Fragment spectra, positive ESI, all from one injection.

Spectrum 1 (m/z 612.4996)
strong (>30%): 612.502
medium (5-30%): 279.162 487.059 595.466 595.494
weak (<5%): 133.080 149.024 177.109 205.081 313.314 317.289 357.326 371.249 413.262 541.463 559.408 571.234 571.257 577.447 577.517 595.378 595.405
Tentative composition C39H66NO4+. Retention 3.3 min.

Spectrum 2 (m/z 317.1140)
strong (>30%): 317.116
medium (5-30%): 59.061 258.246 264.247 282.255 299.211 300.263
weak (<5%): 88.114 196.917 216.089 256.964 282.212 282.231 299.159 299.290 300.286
Tentative composition C16H22KO4+. Another ion of the same compound would help confirm this. Retention 3.2 min.

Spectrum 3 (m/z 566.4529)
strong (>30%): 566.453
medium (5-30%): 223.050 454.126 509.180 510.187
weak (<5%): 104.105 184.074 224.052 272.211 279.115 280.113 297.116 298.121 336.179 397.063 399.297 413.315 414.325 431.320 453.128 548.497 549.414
Tentative composition C30H65NO6P+. Retention 4.6 min.

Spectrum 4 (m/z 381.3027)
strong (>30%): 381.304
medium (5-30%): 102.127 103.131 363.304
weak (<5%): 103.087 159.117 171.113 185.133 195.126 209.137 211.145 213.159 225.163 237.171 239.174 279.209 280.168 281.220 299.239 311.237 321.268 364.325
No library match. No confident formula. Fragments with one fitting formula: 159.117 C12H15+, 103.087 C4H11N2O+, 102.127 C6H16N+. Retention 3.1 min.

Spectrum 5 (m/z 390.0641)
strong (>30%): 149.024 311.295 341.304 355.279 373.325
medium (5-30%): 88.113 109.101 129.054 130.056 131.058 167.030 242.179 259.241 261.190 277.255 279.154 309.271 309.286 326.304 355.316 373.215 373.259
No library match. No confident formula. Fragments with one fitting formula: 109.101 C8H13+, 88.113 C5H14N+. Retention 4.1 min.

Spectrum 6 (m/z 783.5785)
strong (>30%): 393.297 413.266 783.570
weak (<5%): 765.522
C46H80NaO8+; most likely C46H80O8 as [M+Na]+. No structure assigned. Retention 4.2 min.

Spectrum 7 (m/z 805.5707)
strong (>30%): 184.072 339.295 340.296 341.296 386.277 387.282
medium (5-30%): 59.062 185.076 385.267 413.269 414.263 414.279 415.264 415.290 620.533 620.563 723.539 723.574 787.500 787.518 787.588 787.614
A weak lead: PS 36:2, C42H78NO10P, [M+NH4]+. Retention 5.1 min.
Annotated peaks: m/z 184.072 C5H15NO4P+; m/z 414.279 C29H36NO+; m/z 415.290 C18H44N2O6P+

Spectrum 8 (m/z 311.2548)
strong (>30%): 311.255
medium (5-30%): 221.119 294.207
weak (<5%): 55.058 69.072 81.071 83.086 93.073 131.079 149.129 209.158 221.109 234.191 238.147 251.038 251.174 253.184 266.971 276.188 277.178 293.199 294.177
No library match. No confident formula. Fragments with one fitting formula: 83.086 C6H11+. Retention 4.5 min.

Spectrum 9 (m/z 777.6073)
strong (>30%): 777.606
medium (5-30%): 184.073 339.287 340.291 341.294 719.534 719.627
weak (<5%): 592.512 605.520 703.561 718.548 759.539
Tentative composition C42H86N2O8P+. Retention 5.7 min.
Annotated peaks: m/z 184.073 C5H15NO4P+; m/z 339.287 C21H39O3+; m/z 719.534 C38H76N2O8P+ loss of C4H10; m/z 777.606 C42H86N2O8P+ precursor

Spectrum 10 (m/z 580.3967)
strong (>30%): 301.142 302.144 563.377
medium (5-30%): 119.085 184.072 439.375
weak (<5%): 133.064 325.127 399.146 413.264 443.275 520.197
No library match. No confident formula. Mass differences fit C2H8NO4P to 439.375. Fragments with one fitting formula: 119.085 C9H11+. Retention 3.9 min.

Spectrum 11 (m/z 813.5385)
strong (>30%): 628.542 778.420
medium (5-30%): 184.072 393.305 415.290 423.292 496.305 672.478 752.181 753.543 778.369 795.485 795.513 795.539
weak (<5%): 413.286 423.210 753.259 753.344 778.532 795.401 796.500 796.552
A weak lead: PS 37:5, C43H74NO10P, [M+NH4]+. Retention 3.3 min.
Annotated peaks: m/z 184.072 C9H12O4+•; m/z 415.290 C18H44N2O6P+; m/z 628.542 C37H75NO4P+

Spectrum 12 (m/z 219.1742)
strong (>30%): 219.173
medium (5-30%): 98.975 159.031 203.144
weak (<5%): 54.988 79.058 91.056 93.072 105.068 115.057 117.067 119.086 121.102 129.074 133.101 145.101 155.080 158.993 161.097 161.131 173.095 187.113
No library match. No confident formula. Fragments with one fitting formula: 145.101 C11H13+, 133.101 C10H13+, 121.102 C9H13+, 119.086 C9H11+. Retention 5.7 min.

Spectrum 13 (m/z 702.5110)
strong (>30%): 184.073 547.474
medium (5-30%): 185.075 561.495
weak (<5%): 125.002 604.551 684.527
Tentative composition C38H73NO8P+. Likely class: Glycerophospholipids. Retention 5.7 min.
Annotated peaks: m/z 184.073 C5H15NO4P+; m/z 547.474 C35H63O4+

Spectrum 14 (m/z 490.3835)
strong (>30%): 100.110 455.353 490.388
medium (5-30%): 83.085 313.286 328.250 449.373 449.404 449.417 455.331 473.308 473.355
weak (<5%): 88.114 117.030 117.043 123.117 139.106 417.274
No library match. No confident formula. Mass differences fit NH3 to 473.355. Fragments with one fitting formula: 123.117 C9H15+, 83.085 C6H11+. Retention 4.9 min.

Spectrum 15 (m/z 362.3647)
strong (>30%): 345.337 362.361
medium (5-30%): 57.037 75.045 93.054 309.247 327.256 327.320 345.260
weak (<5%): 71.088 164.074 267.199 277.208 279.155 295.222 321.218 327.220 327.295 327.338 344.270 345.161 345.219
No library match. No confident formula. Mass differences fit NH3 to 345.337. Fragments with one fitting formula: 93.054 C3H9O3+. Retention 4.3 min.

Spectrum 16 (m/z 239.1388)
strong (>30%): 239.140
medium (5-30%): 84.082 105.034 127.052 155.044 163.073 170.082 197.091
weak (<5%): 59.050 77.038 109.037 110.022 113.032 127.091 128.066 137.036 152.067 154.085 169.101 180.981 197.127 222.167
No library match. No confident formula. Mass differences fit C2H2O to 197.127, C3H6 to 197.091. Fragments with one fitting formula: 77.038 C6H5+, 59.050 C3H7O+. Retention 4.4 min.

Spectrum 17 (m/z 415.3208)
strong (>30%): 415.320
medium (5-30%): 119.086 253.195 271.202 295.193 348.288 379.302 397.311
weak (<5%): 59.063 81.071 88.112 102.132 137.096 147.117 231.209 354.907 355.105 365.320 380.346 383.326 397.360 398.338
Composition C27H43O3+; not identified further. Retention 3.1 min.

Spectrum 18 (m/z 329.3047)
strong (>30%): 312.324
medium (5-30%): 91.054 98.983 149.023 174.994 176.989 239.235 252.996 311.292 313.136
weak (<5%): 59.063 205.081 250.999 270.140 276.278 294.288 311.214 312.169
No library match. No confident formula. Mass differences fit H2O to 311.292. Fragments with one fitting formula: 91.054 C7H7+. Retention 3.9 min.

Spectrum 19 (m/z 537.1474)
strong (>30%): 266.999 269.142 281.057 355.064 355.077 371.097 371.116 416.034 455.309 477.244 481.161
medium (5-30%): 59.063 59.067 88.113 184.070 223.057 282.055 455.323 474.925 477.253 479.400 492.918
Likely siloxane background ion. This scan alone may not settle the call. Retention 3.0 min.

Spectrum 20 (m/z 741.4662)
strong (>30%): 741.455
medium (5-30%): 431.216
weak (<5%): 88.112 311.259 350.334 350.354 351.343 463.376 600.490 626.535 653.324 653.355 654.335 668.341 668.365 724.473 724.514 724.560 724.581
Tentative composition C38H71NaO10P+. Retention 4.5 min.
Annotated peaks: m/z 311.259 C19H35O3+

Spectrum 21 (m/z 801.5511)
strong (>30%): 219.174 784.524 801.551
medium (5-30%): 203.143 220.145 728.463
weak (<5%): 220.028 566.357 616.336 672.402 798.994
[M+NH4]+ of C48H69N3O6; best candidate, uncertain: Irganox 3114, CC(C)(C)c1cc(Cn2c(=O)n(Cc3cc(C(C)(C)C)c(O)c(C(C)(C)C)c3)c(=O)n(Cc3cc(C(C)(C)C)c(O)c(C(C)(C)C)c3)c2=O)cc(C(C)(C)C)c1O. Likely class: Benzene and substituted derivatives. Retention 5.6 min.
Candidates for C48H69N3O6 [M+NH4]+, with the chance of each: Irganox 3114, CC(C)(C)c1cc(Cn2c(=O)n(Cc3cc(C(C)(C)C)c(O)c(C(C)(C)C)c3)c(=O)n(Cc3cc(C(C)(C)C)c(O)c(C(C)(C)C)c3)c2=O)cc(C(C)(C)C)c1O 66%; none of these 34%
Annotated peaks: m/z 203.143 C14H19O+; m/z 219.174 C15H23O+; m/z 220.145 C12H18N3O+; m/z 728.463 C44H62N3O6+ loss of C4H11N; m/z 784.524 C48H70N3O6+ loss of NH3; m/z 801.551 C48H73N4O6+ precursor

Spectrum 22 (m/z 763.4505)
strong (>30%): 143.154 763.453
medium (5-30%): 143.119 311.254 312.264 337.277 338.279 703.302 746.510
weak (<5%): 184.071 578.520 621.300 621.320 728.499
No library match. No confident formula. Fragments with one fitting formula: 143.154 C8H19N2+, 143.119 C7H15N2O+. Retention 4.7 min.

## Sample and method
Study design: Macrophages from wild type and RAGE knockout mice were left untreated or exposed to BSA control, palmitate plus oleate, or conditioned media from adipocytes treated with BSA or palmitate plus oleate. The study examines how fatty acids and genotype affect macrophage lipid levels, with 4 replicates per group.
This injection: method: QTOF positive mode; run type: pooled QC
Project: Metabolomics Workbench ST000684 - GNPS - Effect of fatty acids on macrophage (wild type versus knockout) lipid levels
Accession: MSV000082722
